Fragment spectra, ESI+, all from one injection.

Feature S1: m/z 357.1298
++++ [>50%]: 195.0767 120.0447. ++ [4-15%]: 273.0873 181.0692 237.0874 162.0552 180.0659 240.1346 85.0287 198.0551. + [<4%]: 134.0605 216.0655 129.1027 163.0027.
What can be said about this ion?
Precursor loses C6H10O5 to 195.0767. Fragment formulas: 195.0767 C9H11N2O3+, 120.0447 C7H6NO+. Likely formula C15H20N2O8 ([M+H]+, ion C15H21N2O8+). Likely class: Carboxylic acids and derivatives. (p = 0.90). CE 20.
Possible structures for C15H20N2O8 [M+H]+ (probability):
  O=C(O)CNC(=O)c1ccccc1NC1OC(CO)C(O)C(O)C1O (in silico): 13%
  O=C(O)CNC(=O)c1ccc(NC2OC(CO)C(O)C(O)C2O)cc1 (in silico): 3%
  none of these: 84%

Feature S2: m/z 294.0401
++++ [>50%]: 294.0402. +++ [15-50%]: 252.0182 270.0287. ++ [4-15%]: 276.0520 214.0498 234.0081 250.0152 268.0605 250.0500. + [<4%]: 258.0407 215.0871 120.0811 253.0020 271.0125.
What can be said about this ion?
Precursor loses CO2 to 250.0500. CE 10.

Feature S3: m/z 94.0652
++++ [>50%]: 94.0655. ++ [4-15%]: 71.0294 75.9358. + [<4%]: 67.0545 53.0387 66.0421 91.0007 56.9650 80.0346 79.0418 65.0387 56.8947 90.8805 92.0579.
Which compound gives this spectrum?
Precursor loses HCN to 67.0545. Fragment formulas: 67.0545 C5H7+, 65.0387 C5H5+, 53.0387 C4H5+. Likely formula C6H7N ([M+H]+, ion C6H8N+). CE 20.

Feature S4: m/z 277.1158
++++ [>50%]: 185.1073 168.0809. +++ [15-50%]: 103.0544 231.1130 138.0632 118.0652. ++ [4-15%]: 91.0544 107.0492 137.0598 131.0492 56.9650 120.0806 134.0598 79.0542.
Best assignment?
Tentative composition C12H18N2NaO4+. A better scan would help confirm this. (p = 0.86). CE 50.

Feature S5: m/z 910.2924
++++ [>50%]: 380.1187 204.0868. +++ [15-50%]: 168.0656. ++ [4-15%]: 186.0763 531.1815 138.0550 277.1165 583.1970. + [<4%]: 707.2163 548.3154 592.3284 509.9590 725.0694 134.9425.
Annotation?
Small ions: 168.0656 C8H10NO3+, 138.0550 C7H8NO2+. CE 15.

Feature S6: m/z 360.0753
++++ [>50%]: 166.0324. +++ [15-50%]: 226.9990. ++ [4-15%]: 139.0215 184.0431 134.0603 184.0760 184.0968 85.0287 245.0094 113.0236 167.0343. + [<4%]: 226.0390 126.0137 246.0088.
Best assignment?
Precursor loses C6H8O6 to 184.0431. Assigned ions: 184.0431 C8H10NO2S+, 166.0324 C8H8NOS+, 139.0215 C7H7OS+, 134.0603 C8H8NO+. Likely formula C14H17NO8S ([M+H]+, ion C14H18NO8S+). (p = 0.81). CE 30.

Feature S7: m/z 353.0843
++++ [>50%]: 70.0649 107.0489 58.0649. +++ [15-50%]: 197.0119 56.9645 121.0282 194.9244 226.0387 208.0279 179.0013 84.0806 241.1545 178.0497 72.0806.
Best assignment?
Tentative composition C12H21N2O6S2+. The call may need more than this one scan. (p = 0.56). CE 50.

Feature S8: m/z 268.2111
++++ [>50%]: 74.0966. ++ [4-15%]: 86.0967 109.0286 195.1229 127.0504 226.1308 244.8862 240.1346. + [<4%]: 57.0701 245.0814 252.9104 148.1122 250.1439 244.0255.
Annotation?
Small ions: 86.0967 C5H12N+, 74.0966 C4H12N+. CE 20.

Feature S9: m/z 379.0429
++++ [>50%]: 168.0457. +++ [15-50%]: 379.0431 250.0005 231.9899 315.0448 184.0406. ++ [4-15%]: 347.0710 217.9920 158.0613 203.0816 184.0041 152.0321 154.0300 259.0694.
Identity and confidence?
Precursor loses C5H7NO3 to 250.0005. Likely formula C11H20N2O5S3 ([M+Na]+, ion C11H20N2NaO5S3+). Likely class: Carboxylic acids and derivatives. This ion alone may not settle the call. (p = 0.85). CE 20.

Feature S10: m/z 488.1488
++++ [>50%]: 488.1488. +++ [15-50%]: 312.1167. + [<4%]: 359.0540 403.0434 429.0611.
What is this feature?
Precursor loses C6H8O6 to 312.1167. Likely formula C23H25N3O7S ([M+H]+, ion C23H26N3O7S+). Likely class: Benzothiazepines. A better scan would help confirm this. (p = 0.92). CE 20.
Possible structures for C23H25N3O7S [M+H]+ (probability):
  O=C(O)C1OC(Oc2ccc3c(c2)Sc2ccccc2C(N2CCNCC2)=N3)C(O)C(O)C1O (in silico): 20%
  none of these: 80%

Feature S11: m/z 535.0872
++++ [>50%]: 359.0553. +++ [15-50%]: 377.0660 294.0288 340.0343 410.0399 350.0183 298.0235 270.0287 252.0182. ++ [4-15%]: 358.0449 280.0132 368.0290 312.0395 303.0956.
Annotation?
Precursor loses C6H8O6 to 359.0553. Ranked ion formulas (unconfirmed): C19H23N2O14S+, score 0.11. CE 20.

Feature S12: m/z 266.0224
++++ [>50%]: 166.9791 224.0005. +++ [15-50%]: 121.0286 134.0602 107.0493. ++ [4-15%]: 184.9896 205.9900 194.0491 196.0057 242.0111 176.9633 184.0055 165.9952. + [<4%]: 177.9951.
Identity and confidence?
Fragments: 224.0005 C7H9NNaO2P2+, 184.9896 C5H8NaO2P2+. Tentative composition C8H11N3NaO2P2+. (p = 0.56). CE 40.

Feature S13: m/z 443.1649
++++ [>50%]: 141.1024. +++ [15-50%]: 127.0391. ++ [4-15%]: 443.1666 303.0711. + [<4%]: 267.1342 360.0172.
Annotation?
Small ions: 141.1024 C7H13N2O+, 127.0391 C6H7O3+. CE 20.

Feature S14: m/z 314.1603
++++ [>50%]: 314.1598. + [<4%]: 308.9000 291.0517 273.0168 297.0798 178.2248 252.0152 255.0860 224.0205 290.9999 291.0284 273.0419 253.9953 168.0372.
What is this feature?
Precursor loses C3H9N to 255.0860. CE 10.

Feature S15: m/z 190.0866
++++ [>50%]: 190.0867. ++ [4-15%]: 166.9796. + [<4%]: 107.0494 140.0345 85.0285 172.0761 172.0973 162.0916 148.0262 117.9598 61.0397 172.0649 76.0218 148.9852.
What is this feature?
Precursor loses H2O to 172.0761, CO to 162.0916. Main product ions: 172.0761 C11H10NO+, 162.0916 C10H12NO+, 107.0494 C7H7O+, 85.0285 C4H5O2+. Likely formula C11H11NO2 ([M+H]+, ion C11H12NO2+). CE 15.

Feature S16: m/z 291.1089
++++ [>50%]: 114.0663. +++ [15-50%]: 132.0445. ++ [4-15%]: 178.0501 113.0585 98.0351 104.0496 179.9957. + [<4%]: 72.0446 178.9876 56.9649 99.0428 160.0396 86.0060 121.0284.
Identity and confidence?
Main product ions: 178.0501 C9H8NO3+, 132.0445 C8H6NO+, 114.0663 C4H8N3O+, 104.0496 C7H6N+, 98.0351 C3H4N3O+. Tentative composition C13H15N4O4+. (p = 0.53). CE 60.

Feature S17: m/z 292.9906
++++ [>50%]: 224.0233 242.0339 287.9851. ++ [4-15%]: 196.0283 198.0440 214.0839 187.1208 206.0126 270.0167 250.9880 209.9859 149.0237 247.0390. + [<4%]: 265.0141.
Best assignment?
Likely metal adduct ion. (p = 0.64). CE 20.

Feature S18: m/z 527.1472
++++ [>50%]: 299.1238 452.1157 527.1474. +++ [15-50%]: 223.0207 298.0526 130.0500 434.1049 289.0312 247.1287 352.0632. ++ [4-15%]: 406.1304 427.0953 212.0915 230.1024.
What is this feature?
Precursor loses C2H5NO2 to 452.1157. Small ions: 130.0500 C5H8NO3+. Ranked ion formulas (unconfirmed): C17H27N4O15+, score 0.30. CE 20.

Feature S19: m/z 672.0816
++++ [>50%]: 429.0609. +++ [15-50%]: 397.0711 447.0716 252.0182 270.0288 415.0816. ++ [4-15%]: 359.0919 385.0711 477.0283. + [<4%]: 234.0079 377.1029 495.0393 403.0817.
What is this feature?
Ranked ion formulas (unconfirmed): C27H23NNaO18+, score 0.43. CE 25.

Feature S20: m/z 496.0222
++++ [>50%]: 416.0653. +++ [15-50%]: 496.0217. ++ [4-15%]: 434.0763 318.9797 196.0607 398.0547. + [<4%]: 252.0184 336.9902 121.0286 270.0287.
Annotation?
Precursor loses SO3 to 416.0653. Ranked ion formulas (unconfirmed): C16H18NO13S2+, score 0.30. CE 20.

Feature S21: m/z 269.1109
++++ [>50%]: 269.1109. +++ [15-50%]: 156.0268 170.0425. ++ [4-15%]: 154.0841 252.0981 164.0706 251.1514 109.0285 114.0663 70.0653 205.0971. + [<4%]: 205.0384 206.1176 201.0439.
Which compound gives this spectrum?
Main product ions: 170.0425 C5H9NNaO4+, 164.0706 C9H10NO2+, 156.0268 C4H7NNaO4+, 154.0841 C6H13NNaO2+. Likely formula C10H18N2O5 ([M+Na]+, ion C10H18N2NaO5+). Likely class: Carboxylic acids and derivatives. (p = 0.72). CE 20.

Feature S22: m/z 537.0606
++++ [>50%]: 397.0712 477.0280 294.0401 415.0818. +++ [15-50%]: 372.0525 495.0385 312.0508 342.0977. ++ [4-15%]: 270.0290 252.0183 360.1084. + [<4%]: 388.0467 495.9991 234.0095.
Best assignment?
Ranked ion formulas (unconfirmed): C25H17N2O10S+, score 0.23. CE 20.

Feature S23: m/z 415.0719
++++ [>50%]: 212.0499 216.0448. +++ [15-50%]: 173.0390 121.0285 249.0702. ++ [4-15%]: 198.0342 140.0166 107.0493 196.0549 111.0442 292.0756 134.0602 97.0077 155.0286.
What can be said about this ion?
Small ions: 111.0442 C6H7O2+, 107.0493 C7H7O+. CE 80.

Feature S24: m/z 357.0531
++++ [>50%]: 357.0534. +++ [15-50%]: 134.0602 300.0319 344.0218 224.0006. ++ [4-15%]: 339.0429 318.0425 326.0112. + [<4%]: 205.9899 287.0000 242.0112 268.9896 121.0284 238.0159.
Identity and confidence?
Precursor loses H2O to 339.0429, CH5N to 326.0112. CE 20.

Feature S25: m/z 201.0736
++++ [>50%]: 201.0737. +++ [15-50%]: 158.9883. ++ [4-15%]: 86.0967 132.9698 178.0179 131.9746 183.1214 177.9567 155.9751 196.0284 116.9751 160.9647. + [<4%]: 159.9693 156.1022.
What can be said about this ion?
No confident match or formula. CE 20.

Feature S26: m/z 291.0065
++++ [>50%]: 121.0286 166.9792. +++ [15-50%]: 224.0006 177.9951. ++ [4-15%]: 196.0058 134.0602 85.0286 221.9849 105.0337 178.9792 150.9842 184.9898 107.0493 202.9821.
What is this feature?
Probably not a sample metabolite as such: calcium adduct ion, CaC8H12N2O5Cl+. (p = 0.57). CE 50.

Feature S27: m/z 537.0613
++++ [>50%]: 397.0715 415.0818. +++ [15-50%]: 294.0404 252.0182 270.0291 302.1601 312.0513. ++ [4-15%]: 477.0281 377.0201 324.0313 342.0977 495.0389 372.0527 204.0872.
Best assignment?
Ranked ion formulas (unconfirmed): C20H22N2NaO10S2+, score 0.10. CE 25.

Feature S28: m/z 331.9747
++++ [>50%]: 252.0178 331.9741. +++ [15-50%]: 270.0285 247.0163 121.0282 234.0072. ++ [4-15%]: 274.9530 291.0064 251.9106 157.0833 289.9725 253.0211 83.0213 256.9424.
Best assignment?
Precursor loses SO3 to 252.0178. Small ions: 121.0282 C7H5O2+. CE 10.

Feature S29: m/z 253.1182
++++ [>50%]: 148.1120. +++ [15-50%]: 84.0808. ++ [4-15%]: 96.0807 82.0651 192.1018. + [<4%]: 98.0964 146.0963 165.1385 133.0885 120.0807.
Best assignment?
Peaks explained: 148.1120 C10H14N+, 96.0807 C6H10N+, 84.0808 C5H10N+, 82.0651 C5H8N+. Tentative composition C12H17N2O4+. (p = 0.89). CE 25.

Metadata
Source given for the study: Homo sapiens
Dataset: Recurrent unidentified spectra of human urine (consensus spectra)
